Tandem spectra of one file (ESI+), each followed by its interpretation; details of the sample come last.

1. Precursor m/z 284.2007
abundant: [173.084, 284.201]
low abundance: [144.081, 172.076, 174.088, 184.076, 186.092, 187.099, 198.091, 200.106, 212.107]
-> [M+H]+ of C19H25NO; best candidate, uncertain: 3-methyl-2-[(E)-non-2-enyl]-1H-quinolin-4-one, CCCCCCC=CCc1[nH]c2ccccc2c(=O)c1C. Estimated probability 0.62. Retention 854 s.
Peaks: 284.201 C19H26NO+ (precursor); 212.107 C14H14NO+ loss of C5H12; 200.106 C13H14NO+ loss of C6H12; 198.091 C13H12NO+ loss of C6H14; 186.092 C12H12NO+ loss of C7H14; 184.076 C12H10NO+ loss of C7H16; 173.084 C11H11NO+•; 172.076 C11H10NO+ loss of C8H16; 144.081 C10H10N+ loss of C9H16O
Candidates for C19H25NO [M+H]+, with the chance of each: 3-methyl-2-[(E)-non-2-enyl]-1H-quinolin-4-one, CCCCCCC=CCc1[nH]c2ccccc2c(=O)c1C 62%; 2-methyl-3-[(Z)-non-2-enyl]-1H-quinolin-4-one, CCCCCCC=CCc1c(C)[nH]c2ccccc2c1=O 6%; other 32%

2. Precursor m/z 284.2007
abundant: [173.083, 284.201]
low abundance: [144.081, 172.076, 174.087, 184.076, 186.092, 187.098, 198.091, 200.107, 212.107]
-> [M+H]+ of C19H25NO; best candidate, uncertain: 3-methyl-2-[(E)-non-2-enyl]-1H-quinolin-4-one, CCCCCCC=CCc1[nH]c2ccccc2c(=O)c1C. Estimated probability 0.62. Retention 856 s.
Peaks: 284.201 C19H26NO+ (precursor); 212.107 C14H14NO+ loss of C5H12; 200.107 C13H14NO+ loss of C6H12; 198.091 C13H12NO+ loss of C6H14; 186.092 C12H12NO+ loss of C7H14; 184.076 C12H10NO+ loss of C7H16; 173.083 C11H11NO+•; 172.076 C11H10NO+ loss of C8H16; 144.081 C10H10N+ loss of C9H16O
Candidates for C19H25NO [M+H]+, with the chance of each: 3-methyl-2-[(E)-non-2-enyl]-1H-quinolin-4-one, CCCCCCC=CCc1[nH]c2ccccc2c(=O)c1C 62%; 2-methyl-3-[(Z)-non-2-enyl]-1H-quinolin-4-one, CCCCCCC=CCc1c(C)[nH]c2ccccc2c1=O 6%; other 32%

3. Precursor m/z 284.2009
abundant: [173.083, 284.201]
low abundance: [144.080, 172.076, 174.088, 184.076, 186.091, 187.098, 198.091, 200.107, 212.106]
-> [M+H]+ of C19H25NO; best candidate, uncertain: 3-methyl-2-[(E)-non-2-enyl]-1H-quinolin-4-one, CCCCCCC=CCc1[nH]c2ccccc2c(=O)c1C. Class: Quinolines and derivatives. Estimated probability 0.62. Retention 857 s.
Peaks: 284.201 C19H26NO+ (precursor); 200.107 C13H14NO+ loss of C6H12; 198.091 C13H12NO+ loss of C6H14; 186.091 C12H12NO+ loss of C7H14; 184.076 C12H10NO+ loss of C7H16; 173.083 C11H11NO+•; 172.076 C11H10NO+ loss of C8H16; 144.080 C10H10N+ loss of C9H16O
Candidates for C19H25NO [M+H]+, with the chance of each: 3-methyl-2-[(E)-non-2-enyl]-1H-quinolin-4-one, CCCCCCC=CCc1[nH]c2ccccc2c(=O)c1C 62%; 2-methyl-3-[(Z)-non-2-enyl]-1H-quinolin-4-one, CCCCCCC=CCc1c(C)[nH]c2ccccc2c1=O 6%; other 32%

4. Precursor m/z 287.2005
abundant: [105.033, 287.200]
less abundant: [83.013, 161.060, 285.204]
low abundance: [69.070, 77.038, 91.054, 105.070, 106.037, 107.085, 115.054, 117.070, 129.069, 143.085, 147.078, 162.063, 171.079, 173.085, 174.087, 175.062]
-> Ion C19H27O2+, likely [M+H]+ of C19H26O2; structure open. Estimated probability 0.83. Retention 864 s.
Peaks: 287.200 C19H27O2+ (precursor); 161.060 C10H9O2+ loss of C9H18; 143.085 C11H11+ loss of C8H16O2; 117.070 C9H9+ loss of C10H18O2; 115.054 C9H7+ loss of C10H20O2; 107.085 C8H11+ loss of C11H16O2; 105.070 C8H9+ loss of C11H18O2; 105.033 C7H5O+ loss of C12H22O; 91.054 C7H7+ loss of C12H20O2; 83.013 C4H3O2+; 77.038 C6H5+; 69.070 C5H9+

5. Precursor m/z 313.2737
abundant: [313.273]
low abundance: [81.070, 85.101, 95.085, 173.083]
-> Composition C19H37O3+; not identified further. Estimated probability 0.92. Retention 869 s.
Peaks: 313.273 C19H37O3+ (precursor); 95.085 C7H11+; 85.101 C6H13+; 81.070 C6H9+

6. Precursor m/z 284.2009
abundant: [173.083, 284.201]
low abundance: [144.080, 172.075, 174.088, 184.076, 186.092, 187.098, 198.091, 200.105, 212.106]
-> [M+H]+ of C19H25NO; best candidate, uncertain: 3-methyl-2-[(E)-non-2-enyl]-1H-quinolin-4-one, CCCCCCC=CCc1[nH]c2ccccc2c(=O)c1C. Estimated probability 0.62. Retention 870 s.
Peaks: 284.201 C19H26NO+ (precursor); 212.106 C14H14NO+ loss of C5H12; 198.091 C13H12NO+ loss of C6H14; 186.092 C12H12NO+ loss of C7H14; 184.076 C12H10NO+ loss of C7H16; 173.083 C11H11NO+•; 172.075 C11H10NO+ loss of C8H16; 144.080 C10H10N+ loss of C9H16O
Candidates for C19H25NO [M+H]+, with the chance of each: 3-methyl-2-[(E)-non-2-enyl]-1H-quinolin-4-one, CCCCCCC=CCc1[nH]c2ccccc2c(=O)c1C 62%; 2-methyl-3-[(Z)-non-2-enyl]-1H-quinolin-4-one, CCCCCCC=CCc1c(C)[nH]c2ccccc2c1=O 6%; other 32%

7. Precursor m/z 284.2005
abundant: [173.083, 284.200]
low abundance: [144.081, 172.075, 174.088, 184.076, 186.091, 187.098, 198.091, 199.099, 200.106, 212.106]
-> [M+H]+ of C19H25NO; best candidate, uncertain: 3-methyl-2-[(E)-non-2-enyl]-1H-quinolin-4-one, CCCCCCC=CCc1[nH]c2ccccc2c(=O)c1C. Class: Quinolines and derivatives. Estimated probability 0.62. Retention 871 s.
Peaks: 284.200 C19H26NO+ (precursor); 198.091 C13H12NO+ loss of C6H14; 186.091 C12H12NO+ loss of C7H14; 184.076 C12H10NO+ loss of C7H16; 173.083 C11H11NO+•; 172.075 C11H10NO+ loss of C8H16; 144.081 C10H10N+ loss of C9H16O
Candidates for C19H25NO [M+H]+, with the chance of each: 3-methyl-2-[(E)-non-2-enyl]-1H-quinolin-4-one, CCCCCCC=CCc1[nH]c2ccccc2c(=O)c1C 62%; 2-methyl-3-[(Z)-non-2-enyl]-1H-quinolin-4-one, CCCCCCC=CCc1c(C)[nH]c2ccccc2c1=O 6%; other 32%

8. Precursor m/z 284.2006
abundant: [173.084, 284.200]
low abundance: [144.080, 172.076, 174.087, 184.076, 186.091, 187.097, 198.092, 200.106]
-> [M+H]+ of C19H25NO; best candidate, uncertain: 3-methyl-2-[(E)-non-2-enyl]-1H-quinolin-4-one, CCCCCCC=CCc1[nH]c2ccccc2c(=O)c1C. Estimated probability 0.62. Retention 873 s.
Peaks: 284.200 C19H26NO+ (precursor); 200.106 C13H14NO+ loss of C6H12; 198.092 C13H12NO+ loss of C6H14; 186.091 C12H12NO+ loss of C7H14; 184.076 C12H10NO+ loss of C7H16; 173.084 C11H11NO+•; 172.076 C11H10NO+ loss of C8H16; 144.080 C10H10N+ loss of C9H16O
Candidates for C19H25NO [M+H]+, with the chance of each: 3-methyl-2-[(E)-non-2-enyl]-1H-quinolin-4-one, CCCCCCC=CCc1[nH]c2ccccc2c(=O)c1C 62%; 2-methyl-3-[(Z)-non-2-enyl]-1H-quinolin-4-one, CCCCCCC=CCc1c(C)[nH]c2ccccc2c1=O 6%; other 32%

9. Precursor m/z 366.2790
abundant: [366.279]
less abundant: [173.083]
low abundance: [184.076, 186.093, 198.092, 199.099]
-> Ion C25H36NO+, likely [M+H]+ of C25H35NO; structure open. Estimated probability 0.82. Retention 884 s.
Peaks: 366.279 C25H36NO+ (precursor); 199.099 C13H13NO+•; 198.092 C13H12NO+ loss of C12H24; 184.076 C12H10NO+ loss of C13H26; 173.083 C11H11NO+•
Candidates for C25H35NO [M+H]+, with the chance of each: 1-methyl-2-[(6Z,9Z)-pentadeca-6,9-dienyl]quinolin-4-one, CCCCCC=CCC=CCCCCCc1cc(=O)c2ccccc2n1C 35%; 1-methyl-2-[(1E,3E)-pentadeca-1,3-dienyl]quinolin-4-one, CCCCCCCCCCCC=CC=Cc1cc(=O)c2ccccc2n1C 7%; 1-methyl-2-[(7E,11E)-pentadeca-7,11-dienyl]quinolin-4-one, CCCC=CCCC=CCCCCCCc1cc(=O)c2ccccc2n1C 4%; other 54%

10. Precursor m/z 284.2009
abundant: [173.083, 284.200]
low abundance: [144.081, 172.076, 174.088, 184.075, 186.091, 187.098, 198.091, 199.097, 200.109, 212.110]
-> [M+H]+ of C19H25NO; best candidate, uncertain: 3-methyl-2-[(E)-non-2-enyl]-1H-quinolin-4-one, CCCCCCC=CCc1[nH]c2ccccc2c(=O)c1C. Estimated probability 0.62. Retention 885 s.
Peaks: 284.200 C19H26NO+ (precursor); 198.091 C13H12NO+ loss of C6H14; 186.091 C12H12NO+ loss of C7H14; 184.075 C12H10NO+ loss of C7H16; 173.083 C11H11NO+•; 172.076 C11H10NO+ loss of C8H16; 144.081 C10H10N+ loss of C9H16O
Candidates for C19H25NO [M+H]+, with the chance of each: 3-methyl-2-[(E)-non-2-enyl]-1H-quinolin-4-one, CCCCCCC=CCc1[nH]c2ccccc2c(=O)c1C 62%; 2-methyl-3-[(Z)-non-2-enyl]-1H-quinolin-4-one, CCCCCCC=CCc1c(C)[nH]c2ccccc2c1=O 6%; other 32%

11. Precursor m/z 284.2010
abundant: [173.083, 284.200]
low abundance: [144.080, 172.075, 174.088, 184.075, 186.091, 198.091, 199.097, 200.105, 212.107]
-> [M+H]+ of C19H25NO; best candidate, uncertain: 3-methyl-2-[(E)-non-2-enyl]-1H-quinolin-4-one, CCCCCCC=CCc1[nH]c2ccccc2c(=O)c1C. Class: Quinolines and derivatives. Estimated probability 0.62. Retention 887 s.
Peaks: 284.200 C19H26NO+ (precursor); 212.107 C14H14NO+ loss of C5H12; 198.091 C13H12NO+ loss of C6H14; 186.091 C12H12NO+ loss of C7H14; 184.075 C12H10NO+ loss of C7H16; 173.083 C11H11NO+•; 144.080 C10H10N+ loss of C9H16O
Candidates for C19H25NO [M+H]+, with the chance of each: 3-methyl-2-[(E)-non-2-enyl]-1H-quinolin-4-one, CCCCCCC=CCc1[nH]c2ccccc2c(=O)c1C 62%; 2-methyl-3-[(Z)-non-2-enyl]-1H-quinolin-4-one, CCCCCCC=CCc1c(C)[nH]c2ccccc2c1=O 6%; other 32%

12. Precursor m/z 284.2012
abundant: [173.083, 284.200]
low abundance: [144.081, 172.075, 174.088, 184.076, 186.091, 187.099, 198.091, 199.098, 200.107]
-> [M+H]+ of C19H25NO; best candidate, uncertain: 3-methyl-2-[(E)-non-2-enyl]-1H-quinolin-4-one, CCCCCCC=CCc1[nH]c2ccccc2c(=O)c1C. Estimated probability 0.62. Retention 888 s.
Peaks: 284.200 C19H26NO+ (precursor); 200.107 C13H14NO+ loss of C6H12; 198.091 C13H12NO+ loss of C6H14; 186.091 C12H12NO+ loss of C7H14; 184.076 C12H10NO+ loss of C7H16; 173.083 C11H11NO+•; 172.075 C11H10NO+ loss of C8H16; 144.081 C10H10N+ loss of C9H16O
Candidates for C19H25NO [M+H]+, with the chance of each: 3-methyl-2-[(E)-non-2-enyl]-1H-quinolin-4-one, CCCCCCC=CCc1[nH]c2ccccc2c(=O)c1C 62%; 2-methyl-3-[(Z)-non-2-enyl]-1H-quinolin-4-one, CCCCCCC=CCc1c(C)[nH]c2ccccc2c1=O 6%; other 32%

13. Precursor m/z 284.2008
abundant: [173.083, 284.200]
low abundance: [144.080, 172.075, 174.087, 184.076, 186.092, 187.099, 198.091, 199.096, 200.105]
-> [M+H]+ of C19H25NO; best candidate, uncertain: 3-methyl-2-[(E)-non-2-enyl]-1H-quinolin-4-one, CCCCCCC=CCc1[nH]c2ccccc2c(=O)c1C. Estimated probability 0.62. Retention 900 s.
Peaks: 284.200 C19H26NO+ (precursor); 198.091 C13H12NO+ loss of C6H14; 186.092 C12H12NO+ loss of C7H14; 184.076 C12H10NO+ loss of C7H16; 173.083 C11H11NO+•; 172.075 C11H10NO+ loss of C8H16; 144.080 C10H10N+ loss of C9H16O
Candidates for C19H25NO [M+H]+, with the chance of each: 3-methyl-2-[(E)-non-2-enyl]-1H-quinolin-4-one, CCCCCCC=CCc1[nH]c2ccccc2c(=O)c1C 62%; 2-methyl-3-[(Z)-non-2-enyl]-1H-quinolin-4-one, CCCCCCC=CCc1c(C)[nH]c2ccccc2c1=O 6%; other 32%

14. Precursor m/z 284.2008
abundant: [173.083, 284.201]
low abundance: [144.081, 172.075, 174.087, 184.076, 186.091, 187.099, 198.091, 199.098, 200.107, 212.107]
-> [M+H]+ of C19H25NO; best candidate, uncertain: 3-methyl-2-[(E)-non-2-enyl]-1H-quinolin-4-one, CCCCCCC=CCc1[nH]c2ccccc2c(=O)c1C. Estimated probability 0.62. Retention 902 s.
Peaks: 284.201 C19H26NO+ (precursor); 212.107 C14H14NO+ loss of C5H12; 200.107 C13H14NO+ loss of C6H12; 198.091 C13H12NO+ loss of C6H14; 186.091 C12H12NO+ loss of C7H14; 184.076 C12H10NO+ loss of C7H16; 173.083 C11H11NO+•; 172.075 C11H10NO+ loss of C8H16; 144.081 C10H10N+ loss of C9H16O
Candidates for C19H25NO [M+H]+, with the chance of each: 3-methyl-2-[(E)-non-2-enyl]-1H-quinolin-4-one, CCCCCCC=CCc1[nH]c2ccccc2c(=O)c1C 62%; 2-methyl-3-[(Z)-non-2-enyl]-1H-quinolin-4-one, CCCCCCC=CCc1c(C)[nH]c2ccccc2c1=O 6%; other 32%

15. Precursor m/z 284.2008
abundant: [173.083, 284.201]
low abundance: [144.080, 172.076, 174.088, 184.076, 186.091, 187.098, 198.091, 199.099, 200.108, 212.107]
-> [M+H]+ of C19H25NO; best candidate, uncertain: 3-methyl-2-[(E)-non-2-enyl]-1H-quinolin-4-one, CCCCCCC=CCc1[nH]c2ccccc2c(=O)c1C. Class: Quinolines and derivatives. Estimated probability 0.62. Retention 903 s.
Peaks: 284.201 C19H26NO+ (precursor); 212.107 C14H14NO+ loss of C5H12; 200.108 C13H14NO+ loss of C6H12; 198.091 C13H12NO+ loss of C6H14; 186.091 C12H12NO+ loss of C7H14; 184.076 C12H10NO+ loss of C7H16; 173.083 C11H11NO+•; 172.076 C11H10NO+ loss of C8H16; 144.080 C10H10N+ loss of C9H16O
Candidates for C19H25NO [M+H]+, with the chance of each: 3-methyl-2-[(E)-non-2-enyl]-1H-quinolin-4-one, CCCCCCC=CCc1[nH]c2ccccc2c(=O)c1C 62%; 2-methyl-3-[(Z)-non-2-enyl]-1H-quinolin-4-one, CCCCCCC=CCc1c(C)[nH]c2ccccc2c1=O 6%; other 32%

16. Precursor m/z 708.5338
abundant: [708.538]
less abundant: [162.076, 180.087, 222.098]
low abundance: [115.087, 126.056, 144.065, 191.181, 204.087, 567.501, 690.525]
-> By mass alone: 162.076 C6H12NO4+, 115.087 C5H11N2O+. Formula: undetermined. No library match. Retention 905 s.

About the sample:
Organism: Burkholderia
Acquired on: impact
Sample: strain: Burkholderia multivorans CF-1; time: 48 h; extract: ethyl acetate; medium: LB
Project: Burkholderia trimethoprim LB
Keywords: Burkholderia, Trimethoprim
Repository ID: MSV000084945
